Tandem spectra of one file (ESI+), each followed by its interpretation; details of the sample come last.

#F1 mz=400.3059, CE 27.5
55.055	7	C4H7+
67.055	4
69.071	8	C5H9+
70.066	7
71.086	7	C5H11+
81.070	5	C6H9+
83.086	5	C6H11+
87.045	4
88.076	11
99.081	6	C6H11O+
121.065	4	C8H9O+
171.138	100	C10H19O2+
177.127	9	C12H17O+
338.342	13
Call: Best ion formula, uncertain: C22H42NO5+. Estimated probability 0.79.

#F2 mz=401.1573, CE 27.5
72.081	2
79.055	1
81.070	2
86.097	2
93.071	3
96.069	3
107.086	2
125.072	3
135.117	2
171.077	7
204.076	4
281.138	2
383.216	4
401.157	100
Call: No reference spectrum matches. No formula scored well. Fragments with one fitting formula: 171.077 C7H11N2O3+, 135.117 C10H15+, 125.072 C6H9N2O+, 107.086 C8H11+, 86.097 C5H12N+. Possible markers: 86.097 (leucine or isoleucine immonium).

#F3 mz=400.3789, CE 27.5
55.055	8	C4H7+
56.050	9	C3H6N+
57.071	7	C4H9+
60.045	100	C2H6NO+
67.055	6	C5H7+
69.071	8	C5H9+
81.071	6	C6H9+
83.086	5	C6H11+
88.076	8	C4H10NO+
144.138	35	C8H18NO+
282.279	24	C18H36NO+ (loss of C6H14O2)
300.290	44	C18H38NO2+ (loss of C6H12O)
338.342	6	C22H44NO+ (loss of C2H6O2)
400.379	80	C24H50NO3+ (precursor)
Call: C24H50NO3+; most likely C24H49NO3 as [M+H]+. No structure assigned. Estimated probability 0.79.

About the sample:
Study organism: Rostellularia procumbens
MS platform: Q Exactive
Data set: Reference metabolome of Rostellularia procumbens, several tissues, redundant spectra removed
